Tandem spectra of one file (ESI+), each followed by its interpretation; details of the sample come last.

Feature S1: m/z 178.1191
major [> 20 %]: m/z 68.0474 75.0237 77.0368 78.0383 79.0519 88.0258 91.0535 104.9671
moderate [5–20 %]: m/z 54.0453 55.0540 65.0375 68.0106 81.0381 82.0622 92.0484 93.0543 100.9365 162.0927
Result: By mass alone: 93.0543 C3H9O3+, 55.0540 C4H7+. Elutes at 1.9 min.

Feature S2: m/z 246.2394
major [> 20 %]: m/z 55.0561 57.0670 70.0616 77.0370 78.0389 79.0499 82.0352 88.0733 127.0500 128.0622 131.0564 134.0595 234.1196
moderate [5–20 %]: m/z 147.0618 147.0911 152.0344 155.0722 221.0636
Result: Composition C14H32NO2+; not identified further. This scan alone may not settle the call. Much of the strong signal is not assigned to this ion. Elutes at 1.7 min.

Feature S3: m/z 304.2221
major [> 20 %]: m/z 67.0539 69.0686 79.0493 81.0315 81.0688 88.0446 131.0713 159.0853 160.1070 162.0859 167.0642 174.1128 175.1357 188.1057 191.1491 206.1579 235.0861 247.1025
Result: Tentative formulas, best first: C14H30N3O4+, score 0.13. By mass alone: 69.0686 C5H9+. Elutes at 1.8 min.

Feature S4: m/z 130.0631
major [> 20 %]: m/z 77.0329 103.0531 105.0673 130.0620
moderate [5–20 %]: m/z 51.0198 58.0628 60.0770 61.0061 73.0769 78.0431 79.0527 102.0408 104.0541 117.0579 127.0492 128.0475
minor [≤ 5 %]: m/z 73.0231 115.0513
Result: Losses from the precursor: HCN to 103.0531. Elutes at 1.5 min.

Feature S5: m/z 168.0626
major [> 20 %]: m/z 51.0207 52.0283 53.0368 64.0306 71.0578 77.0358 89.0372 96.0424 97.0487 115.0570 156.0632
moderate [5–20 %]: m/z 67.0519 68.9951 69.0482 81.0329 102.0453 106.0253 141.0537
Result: Ion C6H11NNaO3+, likely [M+Na]+ of C6H11NO3; structure open. This scan alone may not settle the call. Confidence 0.71. Elutes at 1.6 min.
Assigned peaks: 68.9951 = CH2NaO2+ (loss of C5H9NO); 81.0329 = C5H5O+ (loss of CH6NNaO2); 96.0424 = C3H7NNaO+ (loss of C3H4O2); 106.0253 = C4H5NNaO+ (loss of C2H6O2)

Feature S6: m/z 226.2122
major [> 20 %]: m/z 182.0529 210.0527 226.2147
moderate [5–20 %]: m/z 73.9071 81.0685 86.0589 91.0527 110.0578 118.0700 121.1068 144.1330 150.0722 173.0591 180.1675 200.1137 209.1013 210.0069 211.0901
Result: No confident match or formula. Elutes at 1.8 min.

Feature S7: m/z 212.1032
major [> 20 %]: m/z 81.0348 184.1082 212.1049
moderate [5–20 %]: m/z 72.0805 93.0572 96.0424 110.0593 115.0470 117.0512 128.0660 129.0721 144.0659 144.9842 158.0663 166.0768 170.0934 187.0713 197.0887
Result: Tentative composition C12H15NNaO+. Another ion of the same compound would help confirm this. Elutes at 1.7 min.

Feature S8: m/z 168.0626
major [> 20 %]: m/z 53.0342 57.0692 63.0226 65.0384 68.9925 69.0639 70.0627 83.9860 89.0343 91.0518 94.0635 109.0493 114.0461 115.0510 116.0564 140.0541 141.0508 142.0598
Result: Tentative composition C6H11NNaO3+. This scan alone may not settle the call. Elutes at 1.6 min.

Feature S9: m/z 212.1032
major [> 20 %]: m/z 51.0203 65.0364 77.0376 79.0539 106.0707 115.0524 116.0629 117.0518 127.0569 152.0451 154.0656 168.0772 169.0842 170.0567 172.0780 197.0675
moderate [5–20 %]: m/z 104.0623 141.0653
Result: Tentative composition C12H15NNaO+. Another ion of the same compound would help confirm this. Confidence 0.76. Elutes at 1.7 min.
Assigned peaks: 77.0376 = C6H5+; 79.0539 = C6H7+; 152.0451 = C9H7NNa+ (loss of C3H8O); 168.0772 = C10H11NNa+ (loss of C2H4O); 170.0567 = C9H9NNaO+ (loss of C3H6)

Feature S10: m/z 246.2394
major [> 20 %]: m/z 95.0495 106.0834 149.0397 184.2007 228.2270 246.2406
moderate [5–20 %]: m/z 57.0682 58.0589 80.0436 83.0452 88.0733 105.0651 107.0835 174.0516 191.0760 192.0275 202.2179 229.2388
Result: Composition C14H32NO2+; not identified further. This scan alone may not settle the call. Elutes at 1.7 min.

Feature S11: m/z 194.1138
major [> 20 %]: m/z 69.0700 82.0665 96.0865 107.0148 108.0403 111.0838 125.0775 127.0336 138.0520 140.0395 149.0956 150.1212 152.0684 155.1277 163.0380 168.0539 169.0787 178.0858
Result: Losses from the precursor: C3H6 to 152.0684, C4H8 to 138.0520. By mass alone: 69.0700 C5H9+. Elutes at 1.9 min.

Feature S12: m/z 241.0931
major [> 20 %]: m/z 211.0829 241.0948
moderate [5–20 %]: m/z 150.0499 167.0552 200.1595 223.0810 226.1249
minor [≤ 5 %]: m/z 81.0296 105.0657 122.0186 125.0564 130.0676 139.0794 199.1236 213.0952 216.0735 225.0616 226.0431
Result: Tentative formulas, best first: C9H13N4O4+, score 0.77. If right, neutral C9H12N4O4, [M+H]+. Under C9H13N4O4+: assigned ions: 225.0616 C8H9N4O4+, 223.0810 C9H11N4O3+, 211.0829 C8H11N4O3+, 167.0552 C6H7N4O2+, 150.0499 C3H8N3O4+, 125.0564 C2H9N2O4+, 105.0657 C3H9N2O2+. Losses from the precursor: H2O to 223.0810, CH2O to 211.0829. Elutes at 1.7 min.

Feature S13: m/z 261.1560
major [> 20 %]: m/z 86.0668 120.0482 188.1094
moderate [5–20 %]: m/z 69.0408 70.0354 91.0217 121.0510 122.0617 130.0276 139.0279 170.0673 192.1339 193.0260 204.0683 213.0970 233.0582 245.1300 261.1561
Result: Tentative composition C15H21N2O2+. This scan alone may not settle the call. Much of the strong signal is not assigned to this ion. Elutes at 1.5 min.

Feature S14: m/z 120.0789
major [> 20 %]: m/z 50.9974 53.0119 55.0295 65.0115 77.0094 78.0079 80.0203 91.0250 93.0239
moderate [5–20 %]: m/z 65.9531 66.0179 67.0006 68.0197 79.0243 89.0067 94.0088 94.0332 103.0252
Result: Not annotated. Elutes at 1.5 min.

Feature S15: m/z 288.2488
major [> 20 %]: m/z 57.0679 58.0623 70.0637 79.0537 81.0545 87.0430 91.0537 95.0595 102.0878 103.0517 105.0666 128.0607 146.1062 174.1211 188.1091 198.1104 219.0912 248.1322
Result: By mass alone: 87.0430 C4H7O2+, 70.0637 C4H8N+. Often a marker: 70.0637 (proline immonium); isomers are possible. Elutes at 1.9 min.

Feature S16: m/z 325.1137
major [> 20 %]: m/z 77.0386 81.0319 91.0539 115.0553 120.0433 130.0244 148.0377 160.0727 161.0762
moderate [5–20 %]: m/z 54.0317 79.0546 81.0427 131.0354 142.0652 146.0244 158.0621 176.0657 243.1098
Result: Ion C18H17N2O4+, likely [M+H]+ of C18H16N2O4; structure open. This scan alone may not settle the call. Confidence 0.82. Elutes at 1.6 min.
Assigned peaks: 77.0386 = C6H5+; 79.0546 = C6H7+; 81.0319 = C5H5O+; 91.0539 = C7H7+; 115.0553 = C9H7+; 120.0433 = C7H6NO+; 142.0652 = C10H8N+; 148.0377 = C8H6NO2+; 243.1098 = C14H15N2O2+ (loss of C4H2O2)

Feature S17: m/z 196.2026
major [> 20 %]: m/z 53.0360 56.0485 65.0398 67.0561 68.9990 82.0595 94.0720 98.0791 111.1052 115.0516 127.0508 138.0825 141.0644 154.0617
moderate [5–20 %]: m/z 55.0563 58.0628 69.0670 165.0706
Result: Unknown. Elutes at 1.7 min.

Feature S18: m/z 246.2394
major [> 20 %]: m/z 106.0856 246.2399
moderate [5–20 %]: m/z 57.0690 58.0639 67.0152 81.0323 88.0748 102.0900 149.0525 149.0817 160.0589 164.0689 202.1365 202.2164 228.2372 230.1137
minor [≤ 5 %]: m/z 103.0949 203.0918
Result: Composition C14H32NO2+; not identified further. This scan alone may not settle the call. Elutes at 1.7 min.

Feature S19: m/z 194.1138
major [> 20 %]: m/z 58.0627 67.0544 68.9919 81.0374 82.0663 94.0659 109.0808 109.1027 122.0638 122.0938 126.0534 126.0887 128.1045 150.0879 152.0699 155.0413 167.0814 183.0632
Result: By mass alone: 67.0544 C5H7+. Elutes at 1.9 min.

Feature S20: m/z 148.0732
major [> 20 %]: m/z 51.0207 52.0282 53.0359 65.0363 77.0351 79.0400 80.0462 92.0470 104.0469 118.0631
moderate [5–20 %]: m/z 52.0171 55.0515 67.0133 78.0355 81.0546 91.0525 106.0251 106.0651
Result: Tentative composition C7H11NNaO+. Another ion of the same compound would help confirm this. Confidence 0.59. Elutes at 1.6 min.
Assigned peaks: 80.0462 = C3H7NNa+ (loss of C4H4O); 92.0470 = C4H7NNa+ (loss of C3H4O); 104.0469 = C5H7NNa+ (loss of C2H4O); 106.0251 = C4H5NNaO+ (loss of C3H6); 106.0651 = C7H8N+ (loss of H3NaO); 118.0631 = C6H9NNa+ (loss of CH2O)

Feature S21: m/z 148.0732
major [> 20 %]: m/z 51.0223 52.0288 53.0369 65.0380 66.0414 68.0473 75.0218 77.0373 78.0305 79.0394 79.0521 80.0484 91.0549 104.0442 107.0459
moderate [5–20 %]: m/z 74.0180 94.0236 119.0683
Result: Tentative composition C7H11NNaO+. Another ion of the same compound would help confirm this. Confidence 0.61. Elutes at 1.6 min.
Assigned peaks: 51.0223 = C4H3+ (loss of C3H8NNaO); 65.0380 = C5H5+ (loss of C2H6NNaO); 68.0473 = C2H7NNa+ (loss of C5H4O); 78.0305 = C3H5NNa+ (loss of C4H6O); 91.0549 = C7H7+ (loss of H4NNaO); 107.0459 = C5H8NaO+ (loss of C2H3N)

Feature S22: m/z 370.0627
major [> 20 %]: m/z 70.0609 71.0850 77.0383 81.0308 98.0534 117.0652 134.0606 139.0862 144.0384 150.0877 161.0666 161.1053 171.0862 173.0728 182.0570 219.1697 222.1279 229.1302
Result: By mass alone: 71.0850 C5H11+. Elutes at 1.8 min.

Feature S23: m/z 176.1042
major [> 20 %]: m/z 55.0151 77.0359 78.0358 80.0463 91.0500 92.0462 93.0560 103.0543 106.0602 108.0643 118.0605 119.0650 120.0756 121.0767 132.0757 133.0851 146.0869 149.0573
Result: Not annotated. Elutes at 1.5 min.

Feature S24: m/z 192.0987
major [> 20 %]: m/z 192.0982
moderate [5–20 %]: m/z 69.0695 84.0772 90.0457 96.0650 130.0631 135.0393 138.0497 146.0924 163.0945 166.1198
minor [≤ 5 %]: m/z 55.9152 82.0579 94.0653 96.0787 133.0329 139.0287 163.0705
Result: Losses from the precursor: CH2O2 to 146.0924. By mass alone: 94.0653 C6H8N+, 69.0695 C5H9+. Elutes at 1.4 min.

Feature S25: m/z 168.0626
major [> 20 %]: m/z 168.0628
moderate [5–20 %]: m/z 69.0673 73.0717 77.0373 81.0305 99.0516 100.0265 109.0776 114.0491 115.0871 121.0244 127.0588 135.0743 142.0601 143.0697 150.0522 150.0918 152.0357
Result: Tentative composition C6H11NNaO3+. This scan alone may not settle the call. Elutes at 1.6 min.

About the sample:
Organism: Antarctic bacteria
Instrument: Agilent QTOF
Title: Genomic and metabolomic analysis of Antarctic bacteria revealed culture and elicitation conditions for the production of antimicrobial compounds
